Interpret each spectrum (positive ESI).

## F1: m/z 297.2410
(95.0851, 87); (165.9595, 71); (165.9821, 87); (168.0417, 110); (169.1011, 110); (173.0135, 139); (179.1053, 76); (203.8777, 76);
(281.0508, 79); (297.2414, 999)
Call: Best ion formula, uncertain: C18H33O3+. A better scan would help confirm this. tR 9.0 min.

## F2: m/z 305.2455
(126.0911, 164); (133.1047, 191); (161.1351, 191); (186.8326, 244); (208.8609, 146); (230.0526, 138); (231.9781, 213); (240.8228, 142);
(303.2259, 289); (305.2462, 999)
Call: Composition C18H34NaO2+; not identified further. Another ion of the same compound would help confirm this. Some main peaks are unassigned, so the spectrum may be mixed. tR 9.2 min.

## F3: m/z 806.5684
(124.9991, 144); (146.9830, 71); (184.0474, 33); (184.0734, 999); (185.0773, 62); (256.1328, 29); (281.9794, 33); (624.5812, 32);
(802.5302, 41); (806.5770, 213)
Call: Ion C46H81NO8P+, likely [M+H]+ of C46H80NO8P; structure open. Class: Glycerophospholipids. (p = 0.89). tR 9.2 min.
Annotated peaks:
  124.9991 = C2H6O4P+
  184.0734 = C5H15NO4P+
  806.5770 = C46H81NO8P+ (precursor)

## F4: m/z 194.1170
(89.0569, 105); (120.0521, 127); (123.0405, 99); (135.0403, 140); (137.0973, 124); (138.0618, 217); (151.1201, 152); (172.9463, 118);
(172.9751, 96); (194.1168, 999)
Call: Best ion formula, uncertain: C11H16NO2+. A better scan would help confirm this. tR 9.5 min.

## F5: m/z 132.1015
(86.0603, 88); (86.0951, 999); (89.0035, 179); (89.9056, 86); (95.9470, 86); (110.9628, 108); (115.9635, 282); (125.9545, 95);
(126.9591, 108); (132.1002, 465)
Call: Composition C6H14NO2+; not identified further. A better scan would help confirm this. tR 9.6 min.

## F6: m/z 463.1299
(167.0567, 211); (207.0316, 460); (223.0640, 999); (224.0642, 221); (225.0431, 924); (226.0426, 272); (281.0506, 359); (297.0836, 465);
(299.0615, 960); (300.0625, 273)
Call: No confident match or formula. tR 9.6 min.

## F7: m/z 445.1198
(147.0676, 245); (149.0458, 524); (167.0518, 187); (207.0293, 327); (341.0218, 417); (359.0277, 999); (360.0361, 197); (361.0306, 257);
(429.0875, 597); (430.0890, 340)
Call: Best ion formula, uncertain: C20H26KN2O5S+. A better scan would help confirm this. tR 9.6 min.

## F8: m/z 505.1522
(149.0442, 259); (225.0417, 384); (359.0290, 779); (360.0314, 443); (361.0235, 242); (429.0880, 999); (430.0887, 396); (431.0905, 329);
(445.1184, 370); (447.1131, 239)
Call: Likely siloxane background ion. (p = 0.95). tR 9.7 min.

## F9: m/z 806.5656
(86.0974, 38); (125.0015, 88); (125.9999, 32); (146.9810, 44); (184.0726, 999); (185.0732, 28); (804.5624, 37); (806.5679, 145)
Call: Ion C46H81NO8P+, likely [M+H]+ of C46H80NO8P; structure open. Class: Glycerophospholipids. A better scan would help confirm this. (p = 0.85). tR 9.8 min.
Annotated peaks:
  184.0726 = C5H15NO4P+
  806.5679 = C46H81NO8P+ (precursor)

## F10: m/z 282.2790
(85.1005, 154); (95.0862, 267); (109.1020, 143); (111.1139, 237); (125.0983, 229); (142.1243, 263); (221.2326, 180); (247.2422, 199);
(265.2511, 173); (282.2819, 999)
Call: Losses from the precursor: H2O + NH3 to 247.2422. tR 9.9 min.

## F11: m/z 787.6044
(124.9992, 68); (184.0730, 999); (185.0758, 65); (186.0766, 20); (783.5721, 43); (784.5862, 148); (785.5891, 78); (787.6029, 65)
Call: Composition C44H85NO8P+; not identified further. Class: Glycerophospholipids. The selected precursor is its M+1 isotope peak. (p = 0.96). tR 10.0 min.

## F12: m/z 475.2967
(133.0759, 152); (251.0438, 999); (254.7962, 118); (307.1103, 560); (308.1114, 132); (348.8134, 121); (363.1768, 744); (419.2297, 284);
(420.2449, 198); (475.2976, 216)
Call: Best ion formula, uncertain: C28H44O4P+. Some main peaks are unassigned, so the spectrum may be mixed. tR 10.1 min.

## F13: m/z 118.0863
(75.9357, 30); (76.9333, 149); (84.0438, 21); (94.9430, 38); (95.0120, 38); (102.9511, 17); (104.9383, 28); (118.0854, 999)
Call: Best ion formula, uncertain: C5H12NO2+. A better scan would help confirm this. tR 10.1 min.

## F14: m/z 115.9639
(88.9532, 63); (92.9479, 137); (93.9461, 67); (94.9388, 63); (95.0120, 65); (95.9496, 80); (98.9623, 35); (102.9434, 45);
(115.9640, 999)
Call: Likely inorganic or metal-containing ion. (p = 0.65). tR 10.2 min.

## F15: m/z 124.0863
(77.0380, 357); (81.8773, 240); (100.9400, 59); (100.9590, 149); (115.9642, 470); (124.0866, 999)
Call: Composition C6H10N3+; not identified further. A better scan would help confirm this. tR 10.5 min.

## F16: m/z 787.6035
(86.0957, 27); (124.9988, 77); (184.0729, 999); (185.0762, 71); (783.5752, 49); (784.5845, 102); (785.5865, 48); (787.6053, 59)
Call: Composition C44H85NO8P+; not identified further. Class: Glycerophospholipids. The selected precursor is its M+1 isotope peak. (p = 0.97). tR 10.5 min.

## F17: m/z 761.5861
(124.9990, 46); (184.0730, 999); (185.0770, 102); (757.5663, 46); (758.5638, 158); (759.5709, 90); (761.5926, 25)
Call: Probably PC 34:1, C42H82NO8P, as [M+H]+. The selected precursor is its M+1 isotope peak. (p = 0.84). tR 10.6 min.

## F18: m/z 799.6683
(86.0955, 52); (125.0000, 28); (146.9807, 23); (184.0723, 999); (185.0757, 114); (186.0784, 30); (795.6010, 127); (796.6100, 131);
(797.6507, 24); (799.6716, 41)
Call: Probably SM 41:2;O2, C46H91N2O6P, as [M+H]+. (p = 0.72). tR 10.6 min.
Annotated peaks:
  86.0955 = C5H12N+
  184.0723 = C5H15NO4P+
  799.6716 = C46H92N2O6P+ (precursor)

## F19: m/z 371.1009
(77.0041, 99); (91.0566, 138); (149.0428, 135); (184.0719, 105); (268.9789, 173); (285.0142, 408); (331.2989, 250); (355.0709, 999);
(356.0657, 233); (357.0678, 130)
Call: Best ion formula, uncertain: C27H16P+. May be an in-source fragment. Some main peaks are unassigned, so the spectrum may be mixed. tR 10.6 min.

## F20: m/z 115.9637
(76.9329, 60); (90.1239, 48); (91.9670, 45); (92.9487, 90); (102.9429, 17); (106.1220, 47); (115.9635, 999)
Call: Likely inorganic or metal-containing ion. (p = 0.65). tR 10.7 min.

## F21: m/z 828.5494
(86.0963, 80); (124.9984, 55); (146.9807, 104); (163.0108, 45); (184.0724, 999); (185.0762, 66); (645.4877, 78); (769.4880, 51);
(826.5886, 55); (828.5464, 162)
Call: Probably PC 40:9, C48H78NO8P, as [M+H]+. A better scan would help confirm this. (p = 0.81). tR 10.8 min.
Annotated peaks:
  86.0963 = C5H12N+
  184.0724 = C5H15NO4P+
  828.5464 = C48H79NO8P+ (precursor)

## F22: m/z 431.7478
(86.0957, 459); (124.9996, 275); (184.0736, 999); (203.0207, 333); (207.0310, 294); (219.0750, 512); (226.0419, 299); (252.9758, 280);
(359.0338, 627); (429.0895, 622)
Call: No annotation. tR 10.9 min.

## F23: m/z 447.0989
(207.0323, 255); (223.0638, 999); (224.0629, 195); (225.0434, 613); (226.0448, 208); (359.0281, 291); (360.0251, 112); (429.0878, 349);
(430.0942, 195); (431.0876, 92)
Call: Likely siloxane background ion. (p = 0.95). tR 10.9 min.

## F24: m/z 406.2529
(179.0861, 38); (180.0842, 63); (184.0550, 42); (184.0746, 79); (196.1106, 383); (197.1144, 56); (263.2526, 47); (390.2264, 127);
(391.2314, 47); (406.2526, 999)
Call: Best ion formula, uncertain: C30H32N+. tR 11.0 min.

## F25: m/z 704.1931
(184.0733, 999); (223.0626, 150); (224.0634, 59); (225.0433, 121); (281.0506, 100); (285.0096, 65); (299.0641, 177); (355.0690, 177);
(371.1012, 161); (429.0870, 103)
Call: Candidate ion formulas, none certain: C31H34N3O16+, score 0.14. tR 11.0 min.

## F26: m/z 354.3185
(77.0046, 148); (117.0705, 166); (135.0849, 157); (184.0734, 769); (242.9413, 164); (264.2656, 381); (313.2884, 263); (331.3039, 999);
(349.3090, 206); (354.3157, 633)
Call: Not annotated. tR 11.0 min.

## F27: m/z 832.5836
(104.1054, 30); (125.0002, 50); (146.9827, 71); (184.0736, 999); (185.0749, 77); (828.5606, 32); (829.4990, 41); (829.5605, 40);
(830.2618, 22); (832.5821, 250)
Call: Ion C48H83NO8P+, likely [M+H]+ of C48H82NO8P; structure open. Class: Glycerophospholipids. A better scan would help confirm this. (p = 0.93). tR 11.1 min.
Annotated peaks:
  125.0002 = C2H6O4P+
  184.0736 = C5H15NO4P+
  832.5821 = C48H83NO8P+ (precursor)

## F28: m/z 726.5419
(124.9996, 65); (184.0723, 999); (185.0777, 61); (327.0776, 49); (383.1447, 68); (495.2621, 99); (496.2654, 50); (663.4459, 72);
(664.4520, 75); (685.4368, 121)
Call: Best ion formula, uncertain: C41H77NO7P+. Class: Glycerophospholipids. (p = 0.79). tR 11.2 min.
Annotated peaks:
  124.9996 = C2H6O4P+
  184.0723 = C5H15NO4P+

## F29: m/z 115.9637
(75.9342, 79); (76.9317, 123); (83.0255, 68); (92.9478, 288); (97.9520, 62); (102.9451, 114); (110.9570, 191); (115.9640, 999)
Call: Likely inorganic or metal-containing ion. (p = 0.80). tR 11.3 min.

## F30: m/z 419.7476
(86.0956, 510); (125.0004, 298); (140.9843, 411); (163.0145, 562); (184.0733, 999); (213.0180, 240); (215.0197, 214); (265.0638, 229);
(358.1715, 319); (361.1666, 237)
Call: Unknown. tR 11.3 min.

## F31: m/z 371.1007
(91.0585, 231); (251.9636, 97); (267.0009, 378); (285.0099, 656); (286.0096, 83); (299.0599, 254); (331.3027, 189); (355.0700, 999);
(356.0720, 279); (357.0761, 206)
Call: Likely siloxane background ion. (p = 0.95). tR 11.5 min.

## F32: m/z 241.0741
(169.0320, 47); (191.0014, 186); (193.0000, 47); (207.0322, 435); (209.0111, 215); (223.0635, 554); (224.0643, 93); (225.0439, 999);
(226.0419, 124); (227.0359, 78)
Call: Likely siloxane background ion. (p = 0.95). tR 11.5 min.

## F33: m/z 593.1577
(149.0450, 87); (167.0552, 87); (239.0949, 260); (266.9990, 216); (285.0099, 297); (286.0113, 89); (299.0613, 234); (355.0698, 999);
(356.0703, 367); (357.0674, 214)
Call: Likely siloxane background ion. (p = 0.95). tR 11.5 min.

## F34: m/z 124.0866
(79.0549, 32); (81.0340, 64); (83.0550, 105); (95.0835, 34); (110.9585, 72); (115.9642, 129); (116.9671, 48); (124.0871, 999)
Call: Composition C6H10N3+; not identified further. A better scan would help confirm this. tR 11.7 min.

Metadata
Acquired on: maXis 4G
Run type: blank
Title: Nobel twin study blood plasma
